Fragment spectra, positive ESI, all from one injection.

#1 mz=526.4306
strong (>30%): 57.069 [C4H9+] 89.060
medium (5-30%): 55.051 57.042 67.056 69.070 [C5H9+] 71.059 71.085 [C5H11+] 88.072 93.053 [C3H9O3+] 106.066 133.060 133.080 146.979 157.098 174.123 184.108 193.795 209.109 317.197 323.144 401.185 468.705 469.224 505.285
weak (<5%): 55.018 130.063 144.051 152.159 199.130 265.098 268.110 298.126
What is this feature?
Best ion formula, uncertain: C27H60NO8+. This scan alone may not settle the call. Retention 2.6 min.
Candidates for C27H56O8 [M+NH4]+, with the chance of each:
CCCCCCCCCCCCCOCCOCCOCCOCCOCCOCCOCCO (30%)
CC(C)CCCCCCCCCCOCCOCCOCCOCCOCCOCCOCCO (5%)
not listed (65%)

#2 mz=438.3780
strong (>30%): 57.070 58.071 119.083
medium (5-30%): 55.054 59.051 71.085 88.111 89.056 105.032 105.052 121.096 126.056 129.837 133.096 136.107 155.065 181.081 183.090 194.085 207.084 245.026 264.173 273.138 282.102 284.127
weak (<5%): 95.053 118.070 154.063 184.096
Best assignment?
The ion is C23H52NO6+. This scan alone may not settle the call. Some main peaks are unassigned, so the spectrum may be mixed. Retention 2.7 min.

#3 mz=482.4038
strong (>30%): 55.054 [C4H7+] 57.070 [C4H9+] 77.039 [C6H5+] 89.056
medium (5-30%): 58.070 67.054 [C5H7+] 69.073 71.084 [C5H11+] 72.088 81.067 86.097 88.018 91.053 [C7H7+] 130.066 134.081 134.097 136.067 158.094 162.122 174.125 180.079 206.094 255.230 [C16H31O2+] 259.113 264.936 287.154 288.116 357.228 439.215
weak (<5%): 108.079 158.058 182.095 184.110 221.100 [C9H17O6+] 302.143 321.089
Identity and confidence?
The ion is C25H56NO7+. Likely class: Organooxygen compounds. This scan alone may not settle the call. Retention 2.7 min.

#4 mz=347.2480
strong (>30%): 91.053 [C7H7+] 144.079 [C10H10N+] 158.096 [C11H12N+]
medium (5-30%): 77.038 [C6H5+] 79.055 [C6H7+] 105.068 [C8H9+] 106.064 [C7H8N+] 115.056 117.056 118.064 [C8H8N+] 119.067 130.062 131.069 132.081 [C9H10N+] 142.071 143.072 145.089 156.080 [C11H10N+] 157.090 159.102 169.094 171.095 172.111 [C12H14N+] 180.076 195.096 220.099 233.114 259.125 261.153 273.144 299.156 301.173
weak (<5%): 55.055 [C4H7+] 142.081 184.113 [C13H14N+] 210.116
What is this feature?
Best ion formula, uncertain: C24H31N2+. Retention 2.7 min.
Candidates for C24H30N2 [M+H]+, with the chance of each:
CC1=CC(C)(C)Nc2ccc(C3(C)CC(C)(C)Nc4ccccc43)cc21 (16%)
not listed (84%)

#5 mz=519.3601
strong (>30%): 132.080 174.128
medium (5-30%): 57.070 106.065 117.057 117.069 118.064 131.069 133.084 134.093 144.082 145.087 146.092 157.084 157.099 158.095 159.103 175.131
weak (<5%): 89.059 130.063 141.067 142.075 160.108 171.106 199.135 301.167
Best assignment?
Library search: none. Formula: undetermined. Fragments with one fitting formula: 174.128 C12H16N+, 106.065 C7H8N+, 57.070 C4H9+. Retention 2.7 min.

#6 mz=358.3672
strong (>30%): 55.054 [C4H7+] 57.071 [C4H9+] 58.064 [C3H8N+] 70.065 [C4H8N+]
medium (5-30%): 53.038 [C4H5+] 59.031 68.050 [C4H6N+] 71.069 71.085 [C5H11+] 71.096 75.027 88.082 93.068 102.095 116.048 120.994 130.062 133.008 144.057 164.984 165.972 170.094 190.998 204.084 241.074 243.092 269.105 326.171 328.210 333.401
weak (<5%): 135.022 245.107
Best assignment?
Best ion formula, uncertain: C22H48NO2+. Likely class: Fatty Acyls. Retention 2.8 min.
Candidates, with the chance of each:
3-[hexadecyl(3-hydroxypropyl)amino]propan-1-ol, CCCCCCCCCCCCCCCCN(CCCO)CCCO as [M+H]+ (6%)
behenic-acid, CCCCCCCCCCCCCCCCCCCCCC(=O)O as [M+NH4]+ (4%)
not listed (90%)

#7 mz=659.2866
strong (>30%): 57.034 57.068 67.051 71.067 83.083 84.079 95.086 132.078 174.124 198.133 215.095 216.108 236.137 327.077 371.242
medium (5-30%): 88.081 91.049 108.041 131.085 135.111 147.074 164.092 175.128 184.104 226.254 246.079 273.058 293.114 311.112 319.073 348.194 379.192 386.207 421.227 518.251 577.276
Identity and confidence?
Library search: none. Formula: undetermined. Fragments with one fitting formula: 135.111 C5H15N2O2+, 131.085 C10H11+, 95.086 C7H11+, 57.068 C4H9+, 57.034 C3H5O+. Retention 2.8 min.

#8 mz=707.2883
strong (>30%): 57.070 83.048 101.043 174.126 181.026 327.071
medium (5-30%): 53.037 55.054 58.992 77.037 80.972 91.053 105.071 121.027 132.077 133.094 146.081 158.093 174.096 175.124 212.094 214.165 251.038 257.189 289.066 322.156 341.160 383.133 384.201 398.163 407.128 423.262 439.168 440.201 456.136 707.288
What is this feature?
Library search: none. Formula: undetermined. Fragments with one fitting formula: 57.070 C4H9+, 55.054 C4H7+. Retention 2.9 min.

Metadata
Organism: Antarctic bacteria
Acquired on: Agilent QTOF
Run details: treatment: lipopolysaccharide (LPS); medium: M2
Title: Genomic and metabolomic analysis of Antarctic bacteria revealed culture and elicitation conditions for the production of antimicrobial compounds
